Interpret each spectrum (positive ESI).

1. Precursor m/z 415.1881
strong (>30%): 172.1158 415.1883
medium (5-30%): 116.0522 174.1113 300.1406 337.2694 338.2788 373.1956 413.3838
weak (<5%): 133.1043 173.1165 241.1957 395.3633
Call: Tentative composition C18H36N2NaOS3+. Another ion of the same compound would help confirm this. RT = 539 s

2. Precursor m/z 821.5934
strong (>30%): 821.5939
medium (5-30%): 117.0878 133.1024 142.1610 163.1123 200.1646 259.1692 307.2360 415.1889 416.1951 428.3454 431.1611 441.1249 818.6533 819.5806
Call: Tentative composition C47H83NO8P+. RT = 540 s

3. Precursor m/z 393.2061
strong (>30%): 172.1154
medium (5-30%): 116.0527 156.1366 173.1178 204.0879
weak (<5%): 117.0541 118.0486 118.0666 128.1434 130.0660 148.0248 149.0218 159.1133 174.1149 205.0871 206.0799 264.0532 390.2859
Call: Ion C18H37N2OS3+, likely [M+H]+ of C18H36N2OS3; structure open. Estimated probability 0.73. RT = 542 s.
Candidates for C18H36N2OS3 [M+H]+, with the chance of each: CCCCN(CCCC)C(=O)SSC(=S)N(CCCC)CCCC (in silico) (0.10); CCCCN(CCCC)C(=S)S(=O)C(=S)N(CCCC)CCCC (in silico) (0.05); other (0.85)
Fragment ions: 116.0527 C5H10NS+; 172.1154 C9H18NS+; 204.0879 C9H18NS2+

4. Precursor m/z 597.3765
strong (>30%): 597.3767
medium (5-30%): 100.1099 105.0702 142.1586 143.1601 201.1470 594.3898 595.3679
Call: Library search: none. Formula: undetermined. Low-mass fragments fit 142.1586 C9H20N+, 105.0702 C8H9+. RT = 552 s

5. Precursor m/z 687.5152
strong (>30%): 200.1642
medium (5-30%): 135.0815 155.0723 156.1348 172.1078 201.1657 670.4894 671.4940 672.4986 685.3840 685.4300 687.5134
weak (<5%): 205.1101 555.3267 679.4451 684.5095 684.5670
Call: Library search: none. Formula: undetermined. Neutral losses: NH3 to 670.4894. RT = 553 s

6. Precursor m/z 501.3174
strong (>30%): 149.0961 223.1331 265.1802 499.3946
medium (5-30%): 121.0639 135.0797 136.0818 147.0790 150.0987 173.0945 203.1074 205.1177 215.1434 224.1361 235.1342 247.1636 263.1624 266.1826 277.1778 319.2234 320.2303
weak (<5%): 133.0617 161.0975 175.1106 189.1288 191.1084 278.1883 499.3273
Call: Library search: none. Formula candidates: C25H45N2O8+ 0.22. RT = 554 s

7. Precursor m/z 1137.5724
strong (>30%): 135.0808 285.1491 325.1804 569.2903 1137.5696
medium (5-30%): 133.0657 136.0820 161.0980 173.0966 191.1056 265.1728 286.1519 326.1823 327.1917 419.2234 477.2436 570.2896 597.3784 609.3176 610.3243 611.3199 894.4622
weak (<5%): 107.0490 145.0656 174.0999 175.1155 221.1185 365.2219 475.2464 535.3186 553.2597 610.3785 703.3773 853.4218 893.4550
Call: Ion C72H81O12+, likely [M+H]+ of C72H80O12; structure open. Estimated probability 0.78. RT = 561 s.
Fragment ions: 133.0657 C9H9O+; 173.0966 C12H13O+; 191.1056 C12H15O2+; 221.1185 C13H17O3+; 285.1491 C18H21O3+; 325.1804 C21H25O3+; 419.2234 C27H31O4+; 477.2436 C33H33O3+; 1137.5696 C72H81O12+ (precursor)

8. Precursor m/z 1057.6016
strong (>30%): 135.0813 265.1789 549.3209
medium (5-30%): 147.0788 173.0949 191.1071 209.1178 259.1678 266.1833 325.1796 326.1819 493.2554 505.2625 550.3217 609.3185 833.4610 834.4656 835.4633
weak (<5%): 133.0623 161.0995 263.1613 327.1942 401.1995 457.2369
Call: Ion C65H85O12+, likely [M+H]+ of C65H84O12; structure open. Likely class: Benzene and substituted derivatives. Estimated probability 0.83. RT = 565 s.
Candidates for C65H84O12 [M+H]+, with the chance of each: CCCCOCC(O)COc1ccc(C(C)(C)c2ccc(OCC(O)COc3ccc(C(C)(C)c4ccc(OCC(O)COc5ccc(C(C)(C)c6ccc(OCC(O)COCCCC)cc6)cc5)cc4)cc3)cc2)cc1 (in silico) (0.14); CC(C)COCC(O)COc1ccc(C(C)(C)c2ccc(OCC(O)COc3ccc(C(C)(C)c4ccc(OCC(O)COc5ccc(C(C)(C)c6ccc(OCC(O)COCC(C)C)cc6)cc5)cc4)cc3)cc2)cc1 (in silico) (0.07); other (0.79)
Fragment ions: 173.0949 C12H13O+; 191.1071 C12H15O2+; 209.1178 C12H17O3+; 259.1678 C17H23O2+; 265.1789 C16H25O3+; 325.1796 C21H25O3+; 327.1942 C21H27O3+; 401.1995 C16H33O11+; 457.2369 C30H33O4+; 505.2625 C24H41O11+; 609.3185 C39H45O6+; 833.4610 C52H65O9+; 834.4656 C52H66O9+•; 835.4633 C48H67O12+

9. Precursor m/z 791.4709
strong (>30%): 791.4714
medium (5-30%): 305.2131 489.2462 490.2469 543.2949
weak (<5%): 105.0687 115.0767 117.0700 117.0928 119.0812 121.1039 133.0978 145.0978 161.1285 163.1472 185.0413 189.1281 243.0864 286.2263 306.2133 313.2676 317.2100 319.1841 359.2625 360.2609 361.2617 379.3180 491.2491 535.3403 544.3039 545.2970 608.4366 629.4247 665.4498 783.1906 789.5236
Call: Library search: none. Formula: undetermined. Low-mass fragments fit 119.0812 C4H11N2O2+, 117.0700 C9H9+. RT = 570 s

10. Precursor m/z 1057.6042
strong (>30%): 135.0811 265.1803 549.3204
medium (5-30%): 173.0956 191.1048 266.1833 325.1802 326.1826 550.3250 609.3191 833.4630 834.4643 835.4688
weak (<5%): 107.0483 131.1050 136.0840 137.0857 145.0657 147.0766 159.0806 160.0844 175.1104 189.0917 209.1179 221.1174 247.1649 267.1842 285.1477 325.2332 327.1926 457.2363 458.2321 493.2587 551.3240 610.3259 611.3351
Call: Ion C65H85O12+, likely [M+H]+ of C65H84O12; structure open. Likely class: Benzene and substituted derivatives. Estimated probability 0.84. RT = 570 s.
Candidates for C65H84O12 [M+H]+, with the chance of each: CCCCOCC(O)COc1ccc(C(C)(C)c2ccc(OCC(O)COc3ccc(C(C)(C)c4ccc(OCC(O)COc5ccc(C(C)(C)c6ccc(OCC(O)COCCCC)cc6)cc5)cc4)cc3)cc2)cc1 (in silico) (0.14); CC(C)COCC(O)COc1ccc(C(C)(C)c2ccc(OCC(O)COc3ccc(C(C)(C)c4ccc(OCC(O)COc5ccc(C(C)(C)c6ccc(OCC(O)COCC(C)C)cc6)cc5)cc4)cc3)cc2)cc1 (in silico) (0.07); other (0.79)
Fragment ions: 173.0956 C12H13O+; 209.1179 C12H17O3+; 265.1803 C16H25O3+; 325.1802 C21H25O3+; 609.3191 C39H45O6+; 833.4630 C52H65O9+; 834.4643 C52H66O9+•

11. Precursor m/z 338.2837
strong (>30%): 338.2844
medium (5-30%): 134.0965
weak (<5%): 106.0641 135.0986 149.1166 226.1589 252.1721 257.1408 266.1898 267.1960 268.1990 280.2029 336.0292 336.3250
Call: Tentative composition C24H36N+. A better scan would help confirm this. Estimated probability 0.67. RT = 588 s.
Fragment ions: 134.0965 C9H12N+; 266.1898 C19H24N+ (loss of C5H12); 338.2844 C24H36N+ (precursor)

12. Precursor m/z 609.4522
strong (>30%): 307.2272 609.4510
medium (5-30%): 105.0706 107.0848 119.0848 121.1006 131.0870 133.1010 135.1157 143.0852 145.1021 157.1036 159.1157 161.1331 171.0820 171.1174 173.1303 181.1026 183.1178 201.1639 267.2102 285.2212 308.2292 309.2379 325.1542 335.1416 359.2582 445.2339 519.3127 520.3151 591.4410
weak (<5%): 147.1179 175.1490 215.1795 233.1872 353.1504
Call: Tentative composition C39H61O5+. RT = 594 s.
Fragment ions: 105.0706 C8H9+; 107.0848 C8H11+; 119.0848 C9H11+; 121.1006 C9H13+; 133.1010 C10H13+; 135.1157 C10H15+; 143.0852 C11H11+; 145.1021 C11H13+; 159.1157 C12H15+; 161.1331 C12H17+; 171.1174 C13H15+; 175.1490 C13H19+; 183.1178 C14H15+; 201.1639 C15H21+; 215.1795 C16H23+; 267.2102 C20H27+; 285.2212 C20H29O+; 307.2272 C19H31O3+; 359.2582 C23H35O3+; 591.4410 C39H59O4+ (loss of H2O); 609.4510 C39H61O5+ (precursor)

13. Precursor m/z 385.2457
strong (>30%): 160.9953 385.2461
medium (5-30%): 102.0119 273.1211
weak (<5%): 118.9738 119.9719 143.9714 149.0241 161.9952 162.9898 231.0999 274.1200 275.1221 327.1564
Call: Ion C19H37N4S2+, likely [M+H]+ of C19H36N4S2; structure open. Estimated probability 0.82. RT = 616 s.
Candidates for C19H36N4S2 [M+H]+, with the chance of each: 4,6-bis(octylsulfanyl)-1,3,5-triazin-2-amine, CCCCCCCCSc1nc(N)nc(SCCCCCCCC)n1 (0.23); 6-(dioctylamino)-1H-1,3,5-triazine-2,4-dithione, CCCCCCCCN(CCCCCCCC)c1nc(=S)[nH]c(=S)[nH]1 (0.09); CCCCC(CC)CSc1nc(N)nc(SCC(CC)CCCC)n1 (in silico) (0.07); 6-[bis(2-ethylhexyl)amino]-1H-1,3,5-triazine-2,4-dithione, CCCCC(CC)CN(CC(CC)CCCC)c1nc(=S)[nH]c(=S)[nH]1 (0.03); other (0.58)
Fragment ions: 118.9738 C2H3N2S2+; 273.1211 C11H21N4S2+; 385.2461 C19H37N4S2+ (precursor)

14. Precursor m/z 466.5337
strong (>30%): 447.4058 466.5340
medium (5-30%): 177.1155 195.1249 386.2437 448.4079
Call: Tentative composition C32H68N+. A better scan would help confirm this. RT = 616 s

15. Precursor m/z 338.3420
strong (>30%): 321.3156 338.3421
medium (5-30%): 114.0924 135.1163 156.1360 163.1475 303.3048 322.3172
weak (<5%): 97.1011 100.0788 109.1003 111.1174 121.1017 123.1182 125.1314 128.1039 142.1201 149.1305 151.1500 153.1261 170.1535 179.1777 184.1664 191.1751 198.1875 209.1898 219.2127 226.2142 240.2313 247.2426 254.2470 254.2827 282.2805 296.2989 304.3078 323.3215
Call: Tentatively the lipid FA 22:1 amide (C22H43NO, [M+H]+). Estimated probability 0.68. RT = 620 s.
Fragment ions: 97.1011 C7H13+; 109.1003 C8H13+; 111.1174 C8H15+; 121.1017 C9H13+; 125.1314 C9H17+; 135.1163 C10H15+; 163.1475 C12H19+; 170.1535 C10H20NO+; 209.1898 C14H25O+; 240.2313 C15H30NO+ (loss of C7H14); 254.2470 C16H32NO+ (loss of C6H12); 254.2827 C17H36N+ (loss of C5H8O); 282.2805 C18H36NO+ (loss of C4H8); 303.3048 C22H39+ (loss of H2O + NH3); 321.3156 C22H41O+ (loss of NH3); 338.3421 C22H44NO+ (precursor)

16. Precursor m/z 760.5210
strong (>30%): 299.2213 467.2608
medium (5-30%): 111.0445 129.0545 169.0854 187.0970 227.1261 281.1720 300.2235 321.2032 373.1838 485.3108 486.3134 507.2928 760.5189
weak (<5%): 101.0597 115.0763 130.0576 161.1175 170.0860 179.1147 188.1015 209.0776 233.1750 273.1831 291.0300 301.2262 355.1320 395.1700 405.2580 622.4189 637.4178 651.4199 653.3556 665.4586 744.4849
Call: Ion C40H74NO12+, likely [M+NH4]+ of C40H70O12; structure open. Another ion of the same compound would help confirm this. Estimated probability 0.82. RT = 623 s.
Fragment ions: 101.0597 C5H9O2+; 111.0445 C6H7O2+; 129.0545 C6H9O3+; 169.0854 C9H13O3+; 187.0970 C9H15O4+; 299.2213 C17H31O4+; 373.1838 C18H29O8+; 485.3108 C26H45O8+; 760.5189 C40H74NO12+ (precursor)

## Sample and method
Source: Cyanobacteria
Instrument: maXis
Study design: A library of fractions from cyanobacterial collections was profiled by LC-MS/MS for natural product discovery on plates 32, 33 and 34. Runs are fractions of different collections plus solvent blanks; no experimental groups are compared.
Title: Cyanobacteria Plate 32 33 34
Keywords: cyanobacterial extracts
